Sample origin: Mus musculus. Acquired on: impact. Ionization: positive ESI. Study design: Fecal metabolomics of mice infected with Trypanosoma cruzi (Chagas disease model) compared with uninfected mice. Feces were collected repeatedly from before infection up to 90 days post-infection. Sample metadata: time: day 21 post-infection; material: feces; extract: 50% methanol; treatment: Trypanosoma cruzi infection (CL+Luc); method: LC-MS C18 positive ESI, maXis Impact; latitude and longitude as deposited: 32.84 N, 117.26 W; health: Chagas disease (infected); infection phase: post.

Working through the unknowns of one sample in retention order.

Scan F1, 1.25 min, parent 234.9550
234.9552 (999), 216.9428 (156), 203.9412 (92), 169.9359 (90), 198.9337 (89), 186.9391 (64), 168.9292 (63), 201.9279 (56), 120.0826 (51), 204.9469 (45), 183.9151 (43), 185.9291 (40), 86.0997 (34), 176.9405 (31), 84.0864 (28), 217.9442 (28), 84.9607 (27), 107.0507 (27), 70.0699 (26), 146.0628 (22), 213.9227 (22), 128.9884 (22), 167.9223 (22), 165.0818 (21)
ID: Reads as inorganic or metal-containing ion.

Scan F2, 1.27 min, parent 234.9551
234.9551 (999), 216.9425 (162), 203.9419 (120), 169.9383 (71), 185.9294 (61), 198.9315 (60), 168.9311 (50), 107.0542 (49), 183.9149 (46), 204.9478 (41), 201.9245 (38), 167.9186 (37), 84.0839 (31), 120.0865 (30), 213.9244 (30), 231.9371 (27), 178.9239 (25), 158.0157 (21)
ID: Reads as inorganic or metal-containing ion.

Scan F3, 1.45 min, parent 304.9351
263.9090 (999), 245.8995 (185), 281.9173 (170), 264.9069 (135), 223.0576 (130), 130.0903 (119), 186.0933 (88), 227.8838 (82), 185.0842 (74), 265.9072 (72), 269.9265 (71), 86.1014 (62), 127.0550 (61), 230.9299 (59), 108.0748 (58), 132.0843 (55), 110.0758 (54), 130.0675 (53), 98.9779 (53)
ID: Reads as inorganic or metal-containing ion.

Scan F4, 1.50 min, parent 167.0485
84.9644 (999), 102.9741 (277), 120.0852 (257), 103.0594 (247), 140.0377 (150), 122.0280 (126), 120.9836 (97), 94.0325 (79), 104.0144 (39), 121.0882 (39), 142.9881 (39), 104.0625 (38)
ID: Mass differences fit HCN to 140.0377, CH3NO to 122.0280.

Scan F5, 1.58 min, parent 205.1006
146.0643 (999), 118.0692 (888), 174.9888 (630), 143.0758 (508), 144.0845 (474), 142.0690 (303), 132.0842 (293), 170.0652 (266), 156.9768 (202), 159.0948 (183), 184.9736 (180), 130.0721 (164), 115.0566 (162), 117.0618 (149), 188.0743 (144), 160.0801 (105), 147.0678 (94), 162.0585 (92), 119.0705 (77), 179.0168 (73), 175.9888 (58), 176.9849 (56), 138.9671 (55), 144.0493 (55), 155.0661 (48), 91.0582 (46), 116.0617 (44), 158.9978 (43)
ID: C11H13N2O2+; most likely C11H12N2O2 as [M+H]+. No structure assigned. Some main peaks are unassigned, so the spectrum may be mixed.

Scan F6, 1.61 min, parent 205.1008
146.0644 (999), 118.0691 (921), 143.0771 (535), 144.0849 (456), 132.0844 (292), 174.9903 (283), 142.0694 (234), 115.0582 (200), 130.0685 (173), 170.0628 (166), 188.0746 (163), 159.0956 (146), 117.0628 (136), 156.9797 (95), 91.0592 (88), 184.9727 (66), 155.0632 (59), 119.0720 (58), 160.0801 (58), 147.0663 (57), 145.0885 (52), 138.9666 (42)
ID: C11H13N2O2+; most likely C11H12N2O2 as [M+H]+. No structure assigned. Some main peaks are unassigned, so the spectrum may be mixed.

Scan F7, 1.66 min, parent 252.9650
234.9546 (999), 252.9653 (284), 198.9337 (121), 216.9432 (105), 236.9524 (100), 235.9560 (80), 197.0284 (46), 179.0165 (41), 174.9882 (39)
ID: Reads as inorganic or metal-containing ion.

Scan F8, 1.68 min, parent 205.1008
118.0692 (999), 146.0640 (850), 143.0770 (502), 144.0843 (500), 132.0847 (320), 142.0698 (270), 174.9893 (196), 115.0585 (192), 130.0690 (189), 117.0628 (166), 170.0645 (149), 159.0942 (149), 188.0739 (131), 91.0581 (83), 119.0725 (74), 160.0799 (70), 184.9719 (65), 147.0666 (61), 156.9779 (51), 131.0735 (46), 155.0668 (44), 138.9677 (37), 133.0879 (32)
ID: C11H13N2O2+; most likely C11H12N2O2 as [M+H]+. No structure assigned. Some main peaks are unassigned, so the spectrum may be mixed.

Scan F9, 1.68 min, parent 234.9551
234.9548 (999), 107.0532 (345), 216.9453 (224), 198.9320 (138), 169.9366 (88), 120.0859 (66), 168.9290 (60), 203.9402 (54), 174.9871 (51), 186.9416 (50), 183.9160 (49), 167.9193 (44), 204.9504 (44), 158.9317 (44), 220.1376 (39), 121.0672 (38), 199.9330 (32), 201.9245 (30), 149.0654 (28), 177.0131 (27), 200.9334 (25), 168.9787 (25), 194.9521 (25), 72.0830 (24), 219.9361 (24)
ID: Reads as inorganic or metal-containing ion.

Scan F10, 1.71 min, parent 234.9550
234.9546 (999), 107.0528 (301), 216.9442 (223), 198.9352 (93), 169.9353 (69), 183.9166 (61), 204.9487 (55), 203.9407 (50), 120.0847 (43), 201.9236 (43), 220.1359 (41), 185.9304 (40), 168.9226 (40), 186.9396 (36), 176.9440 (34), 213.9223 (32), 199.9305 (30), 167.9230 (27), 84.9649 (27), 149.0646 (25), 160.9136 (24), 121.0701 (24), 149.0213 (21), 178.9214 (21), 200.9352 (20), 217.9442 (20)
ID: Reads as inorganic or metal-containing ion.

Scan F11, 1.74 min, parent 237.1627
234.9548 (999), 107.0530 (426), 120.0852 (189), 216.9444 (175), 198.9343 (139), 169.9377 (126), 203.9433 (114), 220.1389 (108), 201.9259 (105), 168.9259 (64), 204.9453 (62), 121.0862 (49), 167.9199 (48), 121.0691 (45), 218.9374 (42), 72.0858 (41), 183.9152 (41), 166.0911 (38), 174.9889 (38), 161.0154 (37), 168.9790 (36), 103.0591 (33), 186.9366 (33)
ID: Best ion formula, uncertain: C13H21N2O2+. This spectrum alone may not be enough to confirm it. Some main peaks are unassigned, so the spectrum may be mixed.

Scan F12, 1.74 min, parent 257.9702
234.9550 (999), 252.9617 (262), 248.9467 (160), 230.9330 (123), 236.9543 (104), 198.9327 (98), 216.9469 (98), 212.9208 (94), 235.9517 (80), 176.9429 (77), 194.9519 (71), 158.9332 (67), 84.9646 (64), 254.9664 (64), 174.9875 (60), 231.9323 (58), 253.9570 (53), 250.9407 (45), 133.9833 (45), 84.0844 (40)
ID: Reads as inorganic or metal-containing ion.

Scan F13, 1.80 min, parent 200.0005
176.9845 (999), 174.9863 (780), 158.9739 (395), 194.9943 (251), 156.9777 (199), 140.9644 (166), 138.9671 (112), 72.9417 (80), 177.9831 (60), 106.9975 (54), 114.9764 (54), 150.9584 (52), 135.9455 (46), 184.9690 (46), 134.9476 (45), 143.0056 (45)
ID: Reads as inorganic or metal-containing ion.

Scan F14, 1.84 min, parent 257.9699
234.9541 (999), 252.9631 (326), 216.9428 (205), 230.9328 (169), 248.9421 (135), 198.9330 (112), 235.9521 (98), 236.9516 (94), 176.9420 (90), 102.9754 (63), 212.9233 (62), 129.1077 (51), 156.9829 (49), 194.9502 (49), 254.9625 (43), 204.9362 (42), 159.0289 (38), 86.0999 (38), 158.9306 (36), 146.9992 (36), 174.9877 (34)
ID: Reads as inorganic or metal-containing ion.

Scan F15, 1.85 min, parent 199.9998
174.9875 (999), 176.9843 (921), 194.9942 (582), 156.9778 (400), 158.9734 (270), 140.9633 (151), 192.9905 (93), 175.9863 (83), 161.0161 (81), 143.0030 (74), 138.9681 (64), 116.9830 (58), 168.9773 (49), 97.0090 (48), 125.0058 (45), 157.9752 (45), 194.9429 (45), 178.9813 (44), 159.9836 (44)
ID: Reads as inorganic or metal-containing ion.

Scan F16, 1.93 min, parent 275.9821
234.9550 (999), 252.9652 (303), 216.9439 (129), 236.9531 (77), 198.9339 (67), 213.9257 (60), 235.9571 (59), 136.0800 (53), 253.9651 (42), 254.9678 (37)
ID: Reads as inorganic or metal-containing ion.

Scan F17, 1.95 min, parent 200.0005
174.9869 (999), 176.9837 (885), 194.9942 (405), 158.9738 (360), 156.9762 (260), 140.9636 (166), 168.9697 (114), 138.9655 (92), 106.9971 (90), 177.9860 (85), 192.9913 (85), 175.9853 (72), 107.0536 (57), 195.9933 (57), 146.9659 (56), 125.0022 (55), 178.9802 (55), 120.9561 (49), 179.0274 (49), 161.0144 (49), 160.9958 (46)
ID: Reads as inorganic or metal-containing ion.

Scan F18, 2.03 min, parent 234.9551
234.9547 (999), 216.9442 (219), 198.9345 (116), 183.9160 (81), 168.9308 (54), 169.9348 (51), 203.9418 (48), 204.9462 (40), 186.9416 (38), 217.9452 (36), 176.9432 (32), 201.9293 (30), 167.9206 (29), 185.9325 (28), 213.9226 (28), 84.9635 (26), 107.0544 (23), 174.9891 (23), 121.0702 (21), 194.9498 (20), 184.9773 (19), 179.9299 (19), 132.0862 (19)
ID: Reads as inorganic or metal-containing ion.

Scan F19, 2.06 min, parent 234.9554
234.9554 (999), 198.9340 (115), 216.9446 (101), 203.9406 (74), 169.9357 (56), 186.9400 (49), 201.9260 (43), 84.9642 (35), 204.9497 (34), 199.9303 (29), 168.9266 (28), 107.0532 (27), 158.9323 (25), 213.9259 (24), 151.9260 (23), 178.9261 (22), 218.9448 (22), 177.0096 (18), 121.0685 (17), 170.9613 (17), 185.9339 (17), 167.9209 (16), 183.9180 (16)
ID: Reads as inorganic or metal-containing ion.
